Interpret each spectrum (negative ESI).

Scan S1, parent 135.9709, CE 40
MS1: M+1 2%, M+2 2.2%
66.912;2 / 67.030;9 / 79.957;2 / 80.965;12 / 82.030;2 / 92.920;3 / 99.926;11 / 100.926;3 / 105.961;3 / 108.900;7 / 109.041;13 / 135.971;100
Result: C2H2NO4S-; most likely C2H3NO4S as [M-H]-. No structure assigned. It comes off at 814 s.

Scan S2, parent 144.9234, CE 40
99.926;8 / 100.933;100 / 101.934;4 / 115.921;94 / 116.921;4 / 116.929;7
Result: Likely inorganic or metal-containing ion. Confidence 0.80. It comes off at 815 s.

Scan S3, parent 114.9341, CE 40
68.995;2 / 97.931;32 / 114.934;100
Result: Likely inorganic or metal-containing ion. This scan alone may not settle the call. Confidence 0.78. It comes off at 815 s.

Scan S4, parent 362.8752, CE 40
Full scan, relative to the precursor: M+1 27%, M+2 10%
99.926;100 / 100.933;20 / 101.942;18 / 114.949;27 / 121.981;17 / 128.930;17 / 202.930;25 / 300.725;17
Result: Likely inorganic or metal-containing ion. Confidence 0.80. It comes off at 817 s.

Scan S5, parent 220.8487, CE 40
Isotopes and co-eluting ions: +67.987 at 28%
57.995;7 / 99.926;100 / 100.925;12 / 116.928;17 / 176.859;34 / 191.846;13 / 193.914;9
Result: Likely inorganic or metal-containing ion. Confidence 0.80. It comes off at 817 s.

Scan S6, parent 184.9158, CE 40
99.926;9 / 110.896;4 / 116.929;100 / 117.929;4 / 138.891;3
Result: Likely inorganic or metal-containing ion. Confidence 0.80. It comes off at 818 s.

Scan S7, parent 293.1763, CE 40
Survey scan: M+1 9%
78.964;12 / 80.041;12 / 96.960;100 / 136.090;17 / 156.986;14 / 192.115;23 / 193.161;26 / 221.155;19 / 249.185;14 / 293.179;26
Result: Ion formula C17H25O4-; adduct and structure open. This scan alone may not settle the call. Some main peaks are unassigned, so the spectrum may be mixed. It comes off at 819 s.

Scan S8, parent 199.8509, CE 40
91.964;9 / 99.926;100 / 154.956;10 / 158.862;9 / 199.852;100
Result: Likely inorganic or metal-containing ion. Confidence 0.65. It comes off at 819 s.

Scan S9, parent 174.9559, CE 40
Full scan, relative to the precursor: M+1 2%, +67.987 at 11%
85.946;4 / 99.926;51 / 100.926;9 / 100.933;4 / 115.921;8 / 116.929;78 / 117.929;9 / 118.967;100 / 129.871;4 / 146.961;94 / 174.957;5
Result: Likely inorganic or metal-containing ion. Confidence 0.80. It comes off at 819 s.

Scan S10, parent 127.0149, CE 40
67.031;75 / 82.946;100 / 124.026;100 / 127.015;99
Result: Best ion formula, uncertain: C4H3N2O3-. This scan alone may not settle the call. Some main peaks are unassigned, so the spectrum may be mixed. It comes off at 820 s.

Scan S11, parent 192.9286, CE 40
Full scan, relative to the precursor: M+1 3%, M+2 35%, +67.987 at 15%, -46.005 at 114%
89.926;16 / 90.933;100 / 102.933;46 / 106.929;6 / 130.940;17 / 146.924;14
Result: Likely inorganic or metal-containing ion. Confidence 0.80. It comes off at 821 s.

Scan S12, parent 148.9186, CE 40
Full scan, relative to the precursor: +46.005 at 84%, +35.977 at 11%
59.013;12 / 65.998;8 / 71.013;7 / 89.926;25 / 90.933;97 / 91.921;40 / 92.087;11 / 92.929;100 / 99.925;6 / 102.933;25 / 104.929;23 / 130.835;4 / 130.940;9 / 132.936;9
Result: Likely inorganic or metal-containing ion. Confidence 0.80. It comes off at 821 s.

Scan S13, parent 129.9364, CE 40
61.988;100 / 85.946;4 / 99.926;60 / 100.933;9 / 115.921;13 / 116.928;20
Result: Likely inorganic or metal-containing ion. Confidence 0.80. It comes off at 822 s.

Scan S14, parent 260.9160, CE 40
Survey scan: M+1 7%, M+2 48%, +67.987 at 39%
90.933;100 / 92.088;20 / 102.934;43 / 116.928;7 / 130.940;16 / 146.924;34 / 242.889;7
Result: Likely inorganic or metal-containing ion. Confidence 0.80. It comes off at 822 s.

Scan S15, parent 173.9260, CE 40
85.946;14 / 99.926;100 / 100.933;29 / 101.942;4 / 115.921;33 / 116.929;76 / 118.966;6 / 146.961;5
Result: Likely inorganic or metal-containing ion. Confidence 0.80. It comes off at 822 s.

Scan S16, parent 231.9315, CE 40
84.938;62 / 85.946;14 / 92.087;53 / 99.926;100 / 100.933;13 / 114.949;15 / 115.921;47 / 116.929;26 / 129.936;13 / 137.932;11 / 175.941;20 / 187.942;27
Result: Likely inorganic or metal-containing ion. Confidence 0.80. It comes off at 823 s.

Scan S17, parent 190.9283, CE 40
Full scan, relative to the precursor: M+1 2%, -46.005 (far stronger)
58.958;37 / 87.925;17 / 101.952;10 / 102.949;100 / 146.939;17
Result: Likely inorganic or metal-containing ion. Confidence 0.80. It comes off at 824 s.

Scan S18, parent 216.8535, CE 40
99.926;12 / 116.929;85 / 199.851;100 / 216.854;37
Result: Likely inorganic or metal-containing ion. Confidence 0.80. It comes off at 824 s.

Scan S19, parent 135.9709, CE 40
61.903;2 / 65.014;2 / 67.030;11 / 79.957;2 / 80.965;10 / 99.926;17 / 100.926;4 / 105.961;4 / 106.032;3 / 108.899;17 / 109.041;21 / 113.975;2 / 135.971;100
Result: C2H2NO4S-; most likely C2H3NO4S as [M-H]-. No structure assigned. It comes off at 825 s.

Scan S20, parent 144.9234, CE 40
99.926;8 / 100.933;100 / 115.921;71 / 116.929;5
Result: Likely inorganic or metal-containing ion. Confidence 0.80. It comes off at 826 s.

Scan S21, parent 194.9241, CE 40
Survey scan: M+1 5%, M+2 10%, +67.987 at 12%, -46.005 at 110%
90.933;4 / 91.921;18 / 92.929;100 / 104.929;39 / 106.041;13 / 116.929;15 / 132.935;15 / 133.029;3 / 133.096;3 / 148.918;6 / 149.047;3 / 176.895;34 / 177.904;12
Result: Likely inorganic or metal-containing ion. Confidence 0.80. It comes off at 828 s.

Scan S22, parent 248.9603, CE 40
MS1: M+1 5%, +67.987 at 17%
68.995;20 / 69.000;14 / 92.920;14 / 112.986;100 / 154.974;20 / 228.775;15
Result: Likely inorganic or metal-containing ion. Confidence 0.80. It comes off at 828 s.

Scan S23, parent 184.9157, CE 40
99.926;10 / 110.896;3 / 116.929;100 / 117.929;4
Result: Likely inorganic or metal-containing ion. Confidence 0.80. It comes off at 829 s.

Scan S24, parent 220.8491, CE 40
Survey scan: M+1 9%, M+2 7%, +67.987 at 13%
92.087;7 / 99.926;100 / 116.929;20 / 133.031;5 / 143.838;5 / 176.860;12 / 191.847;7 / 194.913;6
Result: Likely inorganic or metal-containing ion. Confidence 0.80. It comes off at 829 s.

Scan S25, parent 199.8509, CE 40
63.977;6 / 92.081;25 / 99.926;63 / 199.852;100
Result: Likely inorganic or metal-containing ion. This scan alone may not settle the call. Confidence 0.78. It comes off at 830 s.

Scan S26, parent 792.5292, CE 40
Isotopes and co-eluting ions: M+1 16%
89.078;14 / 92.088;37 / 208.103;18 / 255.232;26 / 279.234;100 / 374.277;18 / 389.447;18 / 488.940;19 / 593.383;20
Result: Ion formula C42H80ClNO8P-; adduct and structure open. This scan alone may not settle the call. It comes off at 830 s.

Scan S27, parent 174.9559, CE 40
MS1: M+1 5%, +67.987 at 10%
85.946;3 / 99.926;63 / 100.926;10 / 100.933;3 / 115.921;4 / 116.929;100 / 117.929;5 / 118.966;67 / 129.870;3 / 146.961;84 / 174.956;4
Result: Likely inorganic or metal-containing ion. Confidence 0.80. It comes off at 830 s.

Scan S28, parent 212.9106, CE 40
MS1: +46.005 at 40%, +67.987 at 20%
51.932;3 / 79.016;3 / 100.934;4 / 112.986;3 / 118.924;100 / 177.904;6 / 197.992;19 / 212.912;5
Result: Likely inorganic or metal-containing ion. Confidence 0.80. It comes off at 832 s.

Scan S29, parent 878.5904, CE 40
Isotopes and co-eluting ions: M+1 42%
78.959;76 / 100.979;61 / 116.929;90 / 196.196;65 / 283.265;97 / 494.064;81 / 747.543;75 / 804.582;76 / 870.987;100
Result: Best ion formula, uncertain: C47H86NNaO10P-. Another ion of the same compound would help confirm this. It comes off at 832 s.

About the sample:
Sample origin: Canis lupus familiaris
MS platform: Thermo Q Exactive Orbitrap
Material: serum
Run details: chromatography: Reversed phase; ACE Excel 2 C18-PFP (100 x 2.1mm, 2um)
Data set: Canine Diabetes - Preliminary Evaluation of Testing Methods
